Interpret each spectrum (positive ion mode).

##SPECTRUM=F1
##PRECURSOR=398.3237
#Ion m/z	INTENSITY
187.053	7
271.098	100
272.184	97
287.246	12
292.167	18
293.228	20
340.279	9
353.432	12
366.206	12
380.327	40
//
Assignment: Tentative composition C23H44NO4+. This scan alone may not settle the call. RT = 17.1 min

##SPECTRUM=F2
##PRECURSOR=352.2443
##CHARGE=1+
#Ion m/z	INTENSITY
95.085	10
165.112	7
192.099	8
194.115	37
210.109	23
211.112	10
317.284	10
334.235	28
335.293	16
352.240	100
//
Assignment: Formula candidates: C18H35NNaO4+ 0.15. Mass differences fit H2O to 334.235. By mass alone: 95.085 C7H11+. RT = 17.3 min

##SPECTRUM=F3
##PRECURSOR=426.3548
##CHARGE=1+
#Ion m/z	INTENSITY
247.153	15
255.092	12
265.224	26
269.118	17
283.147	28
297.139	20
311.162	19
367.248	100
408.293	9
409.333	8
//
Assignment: Tentative composition C25H48NO4+. This scan alone may not settle the call. RT = 17.7 min

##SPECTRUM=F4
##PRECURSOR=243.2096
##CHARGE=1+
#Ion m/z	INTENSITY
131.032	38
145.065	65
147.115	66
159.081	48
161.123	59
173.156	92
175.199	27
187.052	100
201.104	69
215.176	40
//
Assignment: Composition C18H27+; not identified further. This scan alone may not settle the call. Some main peaks are unassigned, so the spectrum may be mixed. RT = 17.6 min

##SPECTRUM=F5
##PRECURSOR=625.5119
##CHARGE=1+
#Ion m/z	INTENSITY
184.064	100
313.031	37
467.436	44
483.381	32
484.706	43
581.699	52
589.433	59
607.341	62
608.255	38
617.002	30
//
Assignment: Tentative composition C36H69N2O6+. This ion alone may not settle the call. RT = 17.3 min

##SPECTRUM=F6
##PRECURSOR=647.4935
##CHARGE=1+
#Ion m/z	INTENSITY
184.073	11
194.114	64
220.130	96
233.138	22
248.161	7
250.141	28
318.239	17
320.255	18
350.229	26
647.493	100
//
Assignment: Ion C36H68N2NaO6+, likely [M+Na]+ of C36H68N2O6; structure open. RT = 17.2 min.
Assigned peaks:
- 194.114 C9H17NNaO2+
- 220.130 C11H19NNaO2+
- 233.138 C11H21O5+
- 248.161 C13H23NNaO2+
- 250.141 C12H21NNaO3+
- 318.239 C18H33NNaO2+
- 320.255 C18H35NNaO2+
- 350.229 C18H33NNaO4+
- 647.493 C36H68N2NaO6+ precursor

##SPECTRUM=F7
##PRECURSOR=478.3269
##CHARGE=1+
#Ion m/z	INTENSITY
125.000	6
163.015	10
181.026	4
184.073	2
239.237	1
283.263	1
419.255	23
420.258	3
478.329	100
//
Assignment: Probably LPC O-16:2, C24H48NO6P, as [M+H]+. RT = 17.7 min.
Assigned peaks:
- 125.000 C2H6O4P+
- 163.015 C5H8O4P+
- 181.026 C5H10O5P+
- 184.073 C5H15NO4P+
- 239.237 C16H31O+
- 283.263 C18H35O2+
- 419.255 C21H40O6P+ (C3H9N lost)
- 478.329 C24H49NO6P+ precursor

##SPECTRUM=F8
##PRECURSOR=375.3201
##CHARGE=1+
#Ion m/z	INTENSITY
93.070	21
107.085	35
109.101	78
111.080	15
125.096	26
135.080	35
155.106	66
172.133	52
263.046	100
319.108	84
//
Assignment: By mass alone: 155.106 C9H15O2+, 135.080 C9H11O+, 125.096 C8H13O+, 111.080 C7H11O+, 109.101 C8H13+, 107.085 C8H11+, 93.070 C7H9+. RT = 17.3 min

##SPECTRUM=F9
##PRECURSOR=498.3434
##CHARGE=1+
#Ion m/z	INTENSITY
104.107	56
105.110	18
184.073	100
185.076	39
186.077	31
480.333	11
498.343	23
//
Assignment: Tentative composition C24H51NO7P+. The selected precursor is its M+2 isotope peak. RT = 17.7 min

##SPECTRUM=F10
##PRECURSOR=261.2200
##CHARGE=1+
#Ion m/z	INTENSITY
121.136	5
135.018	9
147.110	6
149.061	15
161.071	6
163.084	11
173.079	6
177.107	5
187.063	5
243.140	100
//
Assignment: Composition C18H29O+; not identified further. This scan alone may not settle the call. Some main peaks are unassigned, so the spectrum may be mixed. RT = 17.5 min

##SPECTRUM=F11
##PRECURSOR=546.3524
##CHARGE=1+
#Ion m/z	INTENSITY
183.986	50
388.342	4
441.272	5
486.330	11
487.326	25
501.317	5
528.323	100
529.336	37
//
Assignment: Composition C28H53NO7P+; not identified further. This scan alone may not settle the call. RT = 17.6 min

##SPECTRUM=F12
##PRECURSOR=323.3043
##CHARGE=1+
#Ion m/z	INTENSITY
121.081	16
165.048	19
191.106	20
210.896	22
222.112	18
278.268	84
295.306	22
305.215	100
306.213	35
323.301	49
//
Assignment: Tentative composition C20H39N2O+. This scan alone may not settle the call. Some main peaks are unassigned, so the spectrum may be mixed. RT = 17.5 min

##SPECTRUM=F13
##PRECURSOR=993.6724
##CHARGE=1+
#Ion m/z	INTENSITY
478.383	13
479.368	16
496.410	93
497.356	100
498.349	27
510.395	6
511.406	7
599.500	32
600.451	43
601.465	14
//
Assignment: Tentative composition C48H101N2O14P2+. The selected precursor is its M+2 isotope peak. RT = 17.9 min

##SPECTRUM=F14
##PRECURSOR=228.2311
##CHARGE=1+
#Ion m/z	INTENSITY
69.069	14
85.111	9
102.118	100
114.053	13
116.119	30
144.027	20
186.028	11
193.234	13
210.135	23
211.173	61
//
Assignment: Tentative composition C14H30NO+. This scan alone may not settle the call. Some main peaks are unassigned, so the spectrum may be mixed. RT = 17.6 min

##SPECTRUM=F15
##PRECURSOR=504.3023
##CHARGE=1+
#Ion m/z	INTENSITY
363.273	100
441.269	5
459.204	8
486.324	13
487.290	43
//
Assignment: Tentative composition C23H48NNaO7P+. This scan alone may not settle the call. RT = 17.4 min

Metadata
Species: Mus musculus
MS platform: LTQ Orbitrap Velos
Preparation in this study: MPLEx chloroform/methanol extraction of homogenized cortex, lipid phase analysed by reversed-phase LC-MS/MS (C18 HSS T3 150 mm column), positive mode, LTQ Orbitrap Velos.
Sample: extract: MPLEx chloroform/methanol, lipid phase; strain: C57BL/6J; time: 6 days; treatment: wild-type West Nile virus; material: brain cortex; method: LC-MS/MS lipidomics, positive mode, C18 150 mm
Dataset: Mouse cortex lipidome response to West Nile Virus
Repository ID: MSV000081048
